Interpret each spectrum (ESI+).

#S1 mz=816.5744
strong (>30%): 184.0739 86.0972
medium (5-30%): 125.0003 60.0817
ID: Ion formula probably C44H83NO10P+. Class: Glycerophospholipids. Retention 3.5 min.
Annotated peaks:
  60.0817 C3H10N+
  86.0972 C5H12N+
  125.0003 C2H6O4P+
  184.0739 C5H15NO4P+

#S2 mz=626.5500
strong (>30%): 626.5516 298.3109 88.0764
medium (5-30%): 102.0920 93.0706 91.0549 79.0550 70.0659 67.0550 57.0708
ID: Candidate ion formulas, none certain: C41H72NO3+ (100% of fragment height). Assuming C41H72NO3+: fragment formulas: 298.3109 C19H40NO+, 102.0920 C5H12NO+, 93.0706 C7H9+, 91.0549 C7H7+, 88.0764 C4H10NO+, 79.0550 C6H7+, 70.0659 C4H8N+, 67.0550 C5H7+, 57.0708 C4H9+. Retention 3.6 min.

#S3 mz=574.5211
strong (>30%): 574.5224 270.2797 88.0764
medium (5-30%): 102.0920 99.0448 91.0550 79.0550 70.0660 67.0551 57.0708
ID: Candidate ion formulas, none certain: C37H68NO3+ (100% of fragment height). Assuming C37H68NO3+: fragments: 270.2797 C17H36NO+, 102.0920 C5H12NO+, 99.0448 C5H7O2+, 91.0550 C7H7+, 88.0764 C4H10NO+, 79.0550 C6H7+, 70.0660 C4H8N+, 67.0551 C5H7+, 57.0708 C4H9+. Retention 3.5 min.

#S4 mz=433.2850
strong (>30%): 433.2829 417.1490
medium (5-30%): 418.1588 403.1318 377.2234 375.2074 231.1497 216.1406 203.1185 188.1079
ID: Ion formula probably C28H37N2O2+. Retention 3.5 min.

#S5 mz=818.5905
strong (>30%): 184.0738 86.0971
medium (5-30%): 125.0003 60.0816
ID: A weak lead: PC 36:2;O2, C44H84NO10P, [M+H]+. Retention 3.4 min.
Annotated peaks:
  60.0816 C3H10N+
  86.0971 C5H12N+
  125.0003 C2H6O4P+
  184.0738 C5H15NO4P+

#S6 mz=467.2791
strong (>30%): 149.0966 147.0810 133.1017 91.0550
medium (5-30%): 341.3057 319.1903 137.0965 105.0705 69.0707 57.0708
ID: Ion formula C29H39O5+; adduct and structure open. Retention 3.4 min.
Chance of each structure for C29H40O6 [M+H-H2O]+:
  CCCc1ccc(C2OC(C(O)CO)C3OC(c4ccc(CCC)cc4)OC(CCC)C3O2)cc1 (30%)
  something else (70%)
Annotated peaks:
  57.0708 C4H9+
  69.0707 C5H9+
  91.0550 C7H7+
  105.0705 C8H9+
  133.1017 C10H13+
  137.0965 C9H13O+
  147.0810 C10H11O+
  149.0966 C10H13O+

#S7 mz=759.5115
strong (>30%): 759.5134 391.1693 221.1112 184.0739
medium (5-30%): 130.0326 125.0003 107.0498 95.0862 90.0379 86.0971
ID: Low-mass fragments fit 107.0498 C7H7O+, 95.0862 C7H11+, 86.0971 C5H12N+. Retention 3.6 min.

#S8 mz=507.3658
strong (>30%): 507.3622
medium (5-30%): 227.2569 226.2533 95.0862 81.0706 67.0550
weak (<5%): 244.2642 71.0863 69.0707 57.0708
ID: Low-mass fragments fit 95.0862 C7H11+, 81.0706 C6H9+, 71.0863 C5H11+, 69.0707 C5H9+, 67.0550 C5H7+, 57.0708 C4H9+. Retention 3.5 min.

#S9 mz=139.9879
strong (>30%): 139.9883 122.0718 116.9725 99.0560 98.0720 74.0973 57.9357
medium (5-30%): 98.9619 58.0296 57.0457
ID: Unassigned. Retention 3.5 min.

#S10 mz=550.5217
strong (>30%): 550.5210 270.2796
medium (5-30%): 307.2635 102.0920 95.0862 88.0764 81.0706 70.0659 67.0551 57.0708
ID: Candidate ion formulas, none certain: C35H68NO3+ (94% of fragment height). Low-mass fragments fit 102.0920 C5H12NO+, 95.0862 C7H11+, 88.0764 C4H10NO+, 81.0706 C6H9+, 70.0659 C4H8N+, 67.0551 C5H7+, 57.0708 C4H9+. Retention 3.5 min.

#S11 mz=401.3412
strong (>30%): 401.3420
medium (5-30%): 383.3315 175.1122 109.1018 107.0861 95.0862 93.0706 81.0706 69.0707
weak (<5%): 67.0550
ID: [M+H]+ of C27H44O2; a weak lead is 7-Oxocholesterol, CC(C)CCCC(C)C1CCC2C3C(=O)C=C4CC(O)CCC4(C)C3CCC12C or something close to it. Retention 3.4 min.
Annotated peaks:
  67.0550 C5H7+
  69.0707 C5H9+
  81.0706 C6H9+
  93.0706 C7H9+
  95.0862 C7H11+
  107.0861 C8H11+
  109.1018 C8H13+
  175.1122 C12H15O+
  383.3315 C27H43O+ (loss of H2O)
  401.3420 precursor

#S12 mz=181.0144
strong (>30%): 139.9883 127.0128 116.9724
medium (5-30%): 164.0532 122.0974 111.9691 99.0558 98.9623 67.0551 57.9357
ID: Likely inorganic or metal-containing ion. Retention 3.7 min.

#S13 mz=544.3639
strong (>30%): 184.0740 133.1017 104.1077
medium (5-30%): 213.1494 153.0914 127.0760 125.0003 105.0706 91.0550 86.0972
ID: Candidate ion formulas, none certain: C32H50NO6+ (96% of fragment height). Assuming C32H50NO6+: peaks explained: 213.1494 C12H21O3+, 153.0914 C9H13O2+, 133.1017 C10H13+, 127.0760 C7H11O2+, 105.0706 C8H9+, 91.0550 C7H7+. Retention 3.4 min.

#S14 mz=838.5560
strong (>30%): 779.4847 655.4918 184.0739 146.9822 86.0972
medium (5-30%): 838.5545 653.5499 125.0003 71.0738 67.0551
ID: Ion formula C46H81NO10P+; adduct and structure open. A better scan would help confirm this. Retention 3.5 min.
Annotated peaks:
  67.0551 C5H7+
  86.0972 C5H12N+
  125.0003 C2H6O4P+
  184.0739 C5H15NO4P+
  838.5545 precursor

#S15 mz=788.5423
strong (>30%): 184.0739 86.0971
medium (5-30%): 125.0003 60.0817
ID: Probably PS 36:2, C42H78NO10P, as [M+H]+. Retention 3.3 min.
Annotated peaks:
  60.0817 C3H10N+
  86.0971 C5H12N+
  125.0003 C2H6O4P+
  184.0739 C5H15NO4P+

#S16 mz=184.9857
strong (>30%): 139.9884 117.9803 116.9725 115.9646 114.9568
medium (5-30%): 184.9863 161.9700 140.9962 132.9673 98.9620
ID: Likely inorganic or metal-containing ion. Retention 3.6 min.

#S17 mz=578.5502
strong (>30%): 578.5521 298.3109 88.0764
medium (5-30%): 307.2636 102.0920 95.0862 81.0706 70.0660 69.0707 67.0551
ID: Ion C37H72NO3+, likely [M]+ of C37H72NO3; structure open. Retention 3.7 min.
Chance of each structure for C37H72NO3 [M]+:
  CCCCCC=CCC=CCCCCCCCC(=O)OCC[N+](C)(CCO)CCCCCCCCCCCCCC (in silico) (15%)
  something else (85%)
Annotated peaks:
  67.0551 C5H7+
  69.0707 C5H9+
  70.0660 C4H8N+
  81.0706 C6H9+
  88.0764 C4H10NO+
  95.0862 C7H11+
  102.0920 C5H12NO+
  298.3109 C19H40NO+
  307.2636 C20H35O2+
  578.5521 precursor

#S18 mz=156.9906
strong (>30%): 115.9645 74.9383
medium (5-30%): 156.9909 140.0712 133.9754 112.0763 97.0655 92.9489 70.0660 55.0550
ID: Likely inorganic or metal-containing ion. Retention 3.7 min.

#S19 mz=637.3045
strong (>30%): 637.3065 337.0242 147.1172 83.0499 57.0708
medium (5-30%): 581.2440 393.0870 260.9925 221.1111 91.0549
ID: Ion formula probably C33H51O8P2+. Retention 3.5 min.
Annotated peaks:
  57.0708 C4H9+
  83.0499 C5H7O+
  91.0549 C7H7+
  147.1172 C11H15+
  337.0242 C11H15O8P2+
  393.0870 C15H23O8P2+
  581.2440 C29H43O8P2+ (loss of C4H8)
  637.3065 precursor

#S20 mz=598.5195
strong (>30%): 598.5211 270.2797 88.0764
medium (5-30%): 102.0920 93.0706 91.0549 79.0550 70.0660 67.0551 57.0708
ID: Candidate ion formulas, none certain: C39H68NO3+ (97% of fragment height). Assuming C39H68NO3+: fragment formulas: 270.2797 C17H36NO+, 102.0920 C5H12NO+, 93.0706 C7H9+, 91.0549 C7H7+, 88.0764 C4H10NO+, 79.0550 C6H7+, 70.0660 C4H8N+, 67.0551 C5H7+, 57.0708 C4H9+. Retention 3.4 min.

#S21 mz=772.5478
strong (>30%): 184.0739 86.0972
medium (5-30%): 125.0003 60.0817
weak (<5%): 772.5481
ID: Probably PC 34:3;O, C42H78NO9P, as [M+H]+. Retention 3.4 min.
Annotated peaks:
  60.0817 C3H10N+
  86.0972 C5H12N+
  125.0003 C2H6O4P+
  184.0739 C5H15NO4P+
  772.5481 precursor

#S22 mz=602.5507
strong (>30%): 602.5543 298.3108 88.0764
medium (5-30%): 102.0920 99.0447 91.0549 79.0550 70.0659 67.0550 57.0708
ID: Low-mass fragments fit 102.0920 C5H12NO+, 99.0447 C5H7O2+, 91.0549 C7H7+, 88.0764 C4H10NO+, 79.0550 C6H7+, 70.0659 C4H8N+, 67.0550 C5H7+, 57.0708 C4H9+. Retention 3.6 min.

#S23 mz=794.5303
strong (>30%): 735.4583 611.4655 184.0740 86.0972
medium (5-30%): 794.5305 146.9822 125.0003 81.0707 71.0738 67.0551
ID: Probably PC 34:3;O, C42H78NO9P, as [M+Na]+. Retention 3.5 min.
Annotated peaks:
  67.0551 C5H7+
  81.0707 C6H9+
  86.0972 C5H12N+
  146.9822 C2H5NaO4P+
  611.4655 C37H64NaO5+ (loss of C5H14NO4P)
  735.4583 C39H69NaO9P+ (loss of C3H9N)
  794.5305 precursor

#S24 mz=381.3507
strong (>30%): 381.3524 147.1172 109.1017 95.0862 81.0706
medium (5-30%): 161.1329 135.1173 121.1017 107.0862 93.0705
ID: Ion C28H45+, likely [M+H-H2O]+ of C28H46O; structure open. Class: Steroids and steroid derivatives. Retention 3.8 min.
Chance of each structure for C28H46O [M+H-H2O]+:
  24-Methylenecholesterol, C=C(CCC(C)C1CCC2C3CC=C4CC(O)CCC4(C)C3CCC12C)C(C)C (12%)
  something else (88%)
Annotated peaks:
  81.0706 C6H9+
  93.0705 C7H9+
  95.0862 C7H11+
  107.0862 C8H11+
  109.1017 C8H13+
  121.1017 C9H13+
  135.1173 C10H15+
  147.1172 C11H15+
  161.1329 C12H17+
  381.3524 precursor

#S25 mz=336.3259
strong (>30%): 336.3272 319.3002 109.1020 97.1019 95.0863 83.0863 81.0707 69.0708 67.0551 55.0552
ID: A weak lead: FA 22:2 amide, C22H41NO, [M+H]+. Retention 3.4 min.
Annotated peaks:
  55.0552 C4H7+
  67.0551 C5H7+
  69.0708 C5H9+
  81.0707 C6H9+
  83.0863 C6H11+
  95.0863 C7H11+
  97.1019 C7H13+
  109.1020 C8H13+
  319.3002 C22H39O+ (loss of NH3)
  336.3272 precursor

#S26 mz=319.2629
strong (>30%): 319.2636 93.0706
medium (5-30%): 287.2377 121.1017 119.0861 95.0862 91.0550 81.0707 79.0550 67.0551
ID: A weak lead: FA 20:3;O methyl ester, C21H36O3, [M+H-H2O]+. Retention 3.5 min.
Annotated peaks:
  67.0551 C5H7+
  79.0550 C6H7+
  81.0707 C6H9+
  91.0550 C7H7+
  93.0706 C7H9+
  95.0862 C7H11+
  119.0861 C9H11+
  121.1017 C9H13+ (loss of C12H22O2)
  287.2377 C20H31O+ (loss of CH4O)
  319.2636 precursor

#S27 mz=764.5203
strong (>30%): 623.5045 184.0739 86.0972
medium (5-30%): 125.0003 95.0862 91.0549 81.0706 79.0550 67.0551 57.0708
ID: Ion formula probably C43H75NO8P+. Retention 3.7 min.
Annotated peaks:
  57.0708 C4H9+
  67.0551 C5H7+
  79.0550 C6H7+
  81.0706 C6H9+
  86.0972 C5H12N+
  91.0549 C7H7+
  95.0862 C7H11+
  125.0003 C2H6O4P+
  184.0739 C5H15NO4P+

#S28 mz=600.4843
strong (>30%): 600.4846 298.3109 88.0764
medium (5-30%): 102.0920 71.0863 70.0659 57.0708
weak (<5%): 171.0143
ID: Candidate ion formulas, none certain: C34H66NO7+ (95% of fragment height). Assuming C34H66NO7+: main product ions: 298.3109 C19H40NO+, 102.0920 C5H12NO+, 88.0764 C4H10NO+, 71.0863 C5H11+, 70.0659 C4H8N+, 57.0708 C4H9+. Retention 3.6 min.

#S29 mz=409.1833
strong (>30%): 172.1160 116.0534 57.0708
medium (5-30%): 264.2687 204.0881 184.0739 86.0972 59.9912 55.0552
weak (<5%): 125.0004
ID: Ion formula probably C19H30NaO8+. This spectrum alone may not be enough to confirm it. Much of the strong signal is not assigned to this ion. Retention 3.5 min.

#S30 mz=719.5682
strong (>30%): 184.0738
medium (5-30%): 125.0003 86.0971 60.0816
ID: Ion C39H80N2O7P+, likely [M+H]+ of C39H79N2O7P; structure open. Retention 3.6 min.
Annotated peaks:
  60.0816 C3H10N+
  86.0971 C5H12N+
  125.0003 C2H6O4P+
  184.0738 C5H15NO4P+

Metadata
Species: Mus musculus
Acquired on: Q Exactive Plus
Material: plasma
Health: healthy
Method: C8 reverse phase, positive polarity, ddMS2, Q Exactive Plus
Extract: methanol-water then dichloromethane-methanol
Latitude and longitude as deposited: 35.19 N, 97.44 W
Treatment: uninfected control
Project: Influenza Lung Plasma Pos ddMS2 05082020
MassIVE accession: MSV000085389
